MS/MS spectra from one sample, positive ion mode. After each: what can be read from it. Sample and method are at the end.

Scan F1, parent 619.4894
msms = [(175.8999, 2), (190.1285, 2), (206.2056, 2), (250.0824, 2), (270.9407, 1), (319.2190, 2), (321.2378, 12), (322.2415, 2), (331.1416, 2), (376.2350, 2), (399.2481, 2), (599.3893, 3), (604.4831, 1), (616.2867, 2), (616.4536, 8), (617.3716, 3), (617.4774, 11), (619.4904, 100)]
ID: Ion formula probably C38H67O6+. This scan alone may not settle the call. tR 650 s.

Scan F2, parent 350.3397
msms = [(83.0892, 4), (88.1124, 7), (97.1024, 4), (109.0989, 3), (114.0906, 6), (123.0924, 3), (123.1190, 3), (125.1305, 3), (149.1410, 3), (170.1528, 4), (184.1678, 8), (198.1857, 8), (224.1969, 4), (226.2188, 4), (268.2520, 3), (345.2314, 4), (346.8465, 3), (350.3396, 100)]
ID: [M+H]+ of C23H43NO; probably amylamine-C18:2, CCCCCC=CCC=CCCCCCCCC(=O)NCCCCC or a near isomer. tR 650 s.

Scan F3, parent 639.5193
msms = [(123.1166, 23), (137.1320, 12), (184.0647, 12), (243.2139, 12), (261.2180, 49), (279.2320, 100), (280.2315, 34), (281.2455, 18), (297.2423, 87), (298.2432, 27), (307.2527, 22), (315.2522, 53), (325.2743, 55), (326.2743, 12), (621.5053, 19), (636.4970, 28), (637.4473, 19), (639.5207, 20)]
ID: By mass alone: 137.1320 C10H17+, 123.1166 C9H15+. tR 651 s.

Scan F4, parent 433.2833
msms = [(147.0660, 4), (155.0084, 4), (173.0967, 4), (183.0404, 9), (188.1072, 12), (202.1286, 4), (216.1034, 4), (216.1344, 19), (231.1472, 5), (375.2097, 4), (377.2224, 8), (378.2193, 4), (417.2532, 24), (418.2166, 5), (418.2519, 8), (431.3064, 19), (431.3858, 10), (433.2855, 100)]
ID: Ion C28H37N2O2+, likely [M+H]+ of C28H36N2O2; structure open. tR 652 s.

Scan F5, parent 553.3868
msms = [(119.0872, 15), (131.0704, 65, "C6H11O3+"), (145.0482, 22), (149.0900, 11), (155.0116, 17), (175.1484, 35, "C13H19+"), (177.1613, 16), (203.1776, 19), (205.1594, 13, "C14H21O+"), (217.1932, 32), (231.1773, 17), (281.2272, 11, "C21H29+"), (285.0049, 18), (299.2371, 17, "C21H31O+"), (409.3474, 100, "C29H45O+"), (410.3515, 33), (411.3476, 12, "C25H47O4+"), (535.3384, 21)]
ID: Ion formula probably C35H53O5+. Confidence 0.79. tR 654 s.

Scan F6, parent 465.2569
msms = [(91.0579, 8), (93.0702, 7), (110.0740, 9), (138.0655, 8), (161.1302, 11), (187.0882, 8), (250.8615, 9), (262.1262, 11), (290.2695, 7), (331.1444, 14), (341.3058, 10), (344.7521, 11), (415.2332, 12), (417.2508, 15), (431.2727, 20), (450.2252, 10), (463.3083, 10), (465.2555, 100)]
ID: By mass alone: 138.0655 C6H8N3O+, 93.0702 C7H9+. tR 658 s.

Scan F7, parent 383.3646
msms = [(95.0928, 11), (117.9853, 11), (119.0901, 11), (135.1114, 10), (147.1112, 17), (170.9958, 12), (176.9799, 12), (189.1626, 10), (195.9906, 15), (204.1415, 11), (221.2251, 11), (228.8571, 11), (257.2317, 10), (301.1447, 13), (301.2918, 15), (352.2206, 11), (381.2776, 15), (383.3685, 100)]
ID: Ion formula probably C28H47+. This scan alone may not settle the call. Some main peaks are unassigned, so the spectrum may be mixed. tR 659 s.

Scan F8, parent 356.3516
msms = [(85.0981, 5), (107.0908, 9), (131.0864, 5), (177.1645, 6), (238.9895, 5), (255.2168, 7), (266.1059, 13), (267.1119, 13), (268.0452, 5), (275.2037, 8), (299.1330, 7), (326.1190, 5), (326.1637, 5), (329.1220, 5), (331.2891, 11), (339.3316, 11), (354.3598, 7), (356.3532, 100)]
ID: Ion formula probably C22H46NO2+. tR 661 s.

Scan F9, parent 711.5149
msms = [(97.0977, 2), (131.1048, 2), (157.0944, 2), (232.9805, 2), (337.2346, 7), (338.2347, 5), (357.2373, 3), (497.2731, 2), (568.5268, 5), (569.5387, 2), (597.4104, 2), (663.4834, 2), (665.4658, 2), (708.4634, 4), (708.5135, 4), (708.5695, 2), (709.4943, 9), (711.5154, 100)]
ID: Ion formula probably C42H72NaO7+. Another ion of the same compound would help confirm this. tR 661 s.

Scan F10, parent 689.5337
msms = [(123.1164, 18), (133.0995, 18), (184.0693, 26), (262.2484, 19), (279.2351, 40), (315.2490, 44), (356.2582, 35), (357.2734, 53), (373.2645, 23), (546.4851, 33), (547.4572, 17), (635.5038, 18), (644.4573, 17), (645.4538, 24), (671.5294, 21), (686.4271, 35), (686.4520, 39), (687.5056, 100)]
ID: Ion formula probably C42H73O7+. This scan alone may not settle the call. Some main peaks are unassigned, so the spectrum may be mixed. tR 664 s.

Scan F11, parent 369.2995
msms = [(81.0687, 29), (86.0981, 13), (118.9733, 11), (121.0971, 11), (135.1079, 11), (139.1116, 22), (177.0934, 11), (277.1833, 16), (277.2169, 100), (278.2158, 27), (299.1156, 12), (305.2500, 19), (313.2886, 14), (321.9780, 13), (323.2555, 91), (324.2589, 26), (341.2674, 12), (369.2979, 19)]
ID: Mass differences fit C2H4 to 341.2674. By mass alone: 121.0971 C4H13N2O2+. tR 664 s.

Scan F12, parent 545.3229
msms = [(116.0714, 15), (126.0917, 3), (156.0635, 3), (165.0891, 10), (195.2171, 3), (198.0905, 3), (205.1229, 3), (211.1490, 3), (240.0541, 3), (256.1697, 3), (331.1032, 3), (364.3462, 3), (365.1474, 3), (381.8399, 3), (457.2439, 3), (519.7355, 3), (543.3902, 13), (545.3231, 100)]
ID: By mass alone: 126.0917 C7H12NO+, 116.0714 C5H10NO2+. tR 665 s.

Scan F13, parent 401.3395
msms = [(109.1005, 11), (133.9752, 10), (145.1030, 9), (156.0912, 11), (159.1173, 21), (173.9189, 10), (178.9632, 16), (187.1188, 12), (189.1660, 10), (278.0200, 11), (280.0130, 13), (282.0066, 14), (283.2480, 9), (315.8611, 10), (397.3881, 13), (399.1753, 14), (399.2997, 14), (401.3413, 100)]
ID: Ion formula C27H45O2+; adduct and structure open. Some main peaks are unassigned, so the spectrum may be mixed. tR 667 s.

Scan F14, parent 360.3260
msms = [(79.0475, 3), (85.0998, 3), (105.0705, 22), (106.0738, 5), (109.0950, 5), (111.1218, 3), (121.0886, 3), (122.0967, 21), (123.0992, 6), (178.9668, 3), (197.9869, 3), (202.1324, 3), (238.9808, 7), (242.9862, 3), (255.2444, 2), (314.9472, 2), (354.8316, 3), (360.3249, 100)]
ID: Ion C24H42NO+, likely [M+H]+ of C24H41NO; structure open. tR 668 s.

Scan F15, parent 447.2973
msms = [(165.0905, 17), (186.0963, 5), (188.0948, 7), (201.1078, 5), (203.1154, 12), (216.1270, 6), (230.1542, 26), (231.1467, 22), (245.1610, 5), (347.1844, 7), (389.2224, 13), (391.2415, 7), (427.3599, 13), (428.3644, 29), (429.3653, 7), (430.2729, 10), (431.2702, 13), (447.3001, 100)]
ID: Mass differences fit NH3 to 430.2729. tR 668 s.

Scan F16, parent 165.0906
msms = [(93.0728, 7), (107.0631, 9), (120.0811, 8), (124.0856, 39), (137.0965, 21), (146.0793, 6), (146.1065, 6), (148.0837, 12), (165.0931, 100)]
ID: Mass differences fit CO to 137.0965. By mass alone: 137.0965 C9H13O+, 120.0811 C8H10N+. Commonly read as 120.0811 (phenylalanine immonium), though other structures fit. tR 670 s.

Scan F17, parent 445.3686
msms = [(149.0930, 11), (163.1113, 18, "C11H15O+"), (164.0831, 27, "C10H12O2+•"), (165.0904, 100, "C10H13O2+"), (166.0982, 11, "C10H14O2+•"), (177.0887, 23), (205.1231, 12, "C13H17O2+"), (219.1301, 16), (231.1559, 14), (245.1632, 12), (389.2178, 11), (392.1649, 11), (427.3064, 16), (427.3592, 93, "C29H47O2+ loss of H2O"), (428.3247, 20), (428.3669, 62, "C29H48O2+•"), (429.3692, 33), (445.3657, 20, "precursor")]
ID: Ion formula C29H49O3+; adduct and structure open. This scan alone may not settle the call. Confidence 0.91. tR 670 s.

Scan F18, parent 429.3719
msms = [(83.0875, 2), (109.0675, 2), (111.1180, 3), (153.0875, 2), (162.1054, 2), (165.0910, 100, "C10H13O2+"), (166.0916, 8), (179.1065, 3), (187.1130, 3), (209.1105, 2), (231.1654, 2), (291.3520, 3), (385.1369, 2), (409.3485, 4), (410.3491, 3), (411.3021, 2), (427.3033, 11), (427.3629, 13)]
ID: Ion formula probably C29H49O2+. Confidence 0.75. tR 671 s.

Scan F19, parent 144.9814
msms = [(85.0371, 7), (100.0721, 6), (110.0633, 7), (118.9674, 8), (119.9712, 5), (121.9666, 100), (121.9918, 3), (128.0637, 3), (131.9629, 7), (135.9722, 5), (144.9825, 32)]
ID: Reads as inorganic or metal-containing ion. Confidence 0.80. tR 672 s.

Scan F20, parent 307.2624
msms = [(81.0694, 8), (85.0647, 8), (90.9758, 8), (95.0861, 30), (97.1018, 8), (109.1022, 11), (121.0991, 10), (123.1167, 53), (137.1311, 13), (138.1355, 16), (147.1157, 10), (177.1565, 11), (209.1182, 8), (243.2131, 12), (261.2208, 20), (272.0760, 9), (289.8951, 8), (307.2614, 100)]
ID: Ion formula C20H35O2+; adduct and structure open. tR 673 s.

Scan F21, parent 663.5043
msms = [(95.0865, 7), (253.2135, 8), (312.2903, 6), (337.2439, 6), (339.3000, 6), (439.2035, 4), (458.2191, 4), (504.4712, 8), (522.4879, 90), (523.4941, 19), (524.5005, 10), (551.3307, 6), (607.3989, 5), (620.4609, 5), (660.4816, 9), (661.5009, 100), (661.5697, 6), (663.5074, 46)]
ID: Mass differences fit C2H8NO4P to 522.4879. By mass alone: 95.0865 C7H11+. tR 673 s.

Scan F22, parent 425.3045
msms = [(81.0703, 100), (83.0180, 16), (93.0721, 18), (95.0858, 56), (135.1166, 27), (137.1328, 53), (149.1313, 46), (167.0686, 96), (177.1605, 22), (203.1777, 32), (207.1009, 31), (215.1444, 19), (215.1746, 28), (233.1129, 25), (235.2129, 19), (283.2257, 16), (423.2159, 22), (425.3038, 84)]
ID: Ion C28H41O3+, likely [M+H]+ of C28H40O3; structure open. tR 674 s.

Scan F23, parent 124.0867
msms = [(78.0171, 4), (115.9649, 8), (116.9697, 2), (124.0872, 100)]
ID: Ion formula probably C6H10N3+. tR 675 s.

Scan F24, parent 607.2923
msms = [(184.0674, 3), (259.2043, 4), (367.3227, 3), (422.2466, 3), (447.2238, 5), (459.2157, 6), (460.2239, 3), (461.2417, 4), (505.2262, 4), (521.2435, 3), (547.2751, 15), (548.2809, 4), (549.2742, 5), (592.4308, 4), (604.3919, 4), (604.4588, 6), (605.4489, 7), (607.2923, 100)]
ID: Mass differences fit C2H4O2 to 547.2751. tR 676 s.

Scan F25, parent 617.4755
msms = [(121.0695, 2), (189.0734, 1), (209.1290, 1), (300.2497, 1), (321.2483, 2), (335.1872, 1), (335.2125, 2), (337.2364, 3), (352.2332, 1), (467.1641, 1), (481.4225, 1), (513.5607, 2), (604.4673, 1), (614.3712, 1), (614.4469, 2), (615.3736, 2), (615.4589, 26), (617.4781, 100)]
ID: Ion formula probably C36H66NaO6+. Another ion of the same compound would help confirm this. tR 676 s.

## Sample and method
Species: Mus musculus
Mass spectrometer: maXis
This injection: material: feces; time: 6 months; extract: ethanol-water (9:1); antibiotics: none; strain: C57Bl/6; genotype: wild type; method: reverse phase C18, ESI positive, maXis Impact HD; treatment: normal chow diet
Dataset: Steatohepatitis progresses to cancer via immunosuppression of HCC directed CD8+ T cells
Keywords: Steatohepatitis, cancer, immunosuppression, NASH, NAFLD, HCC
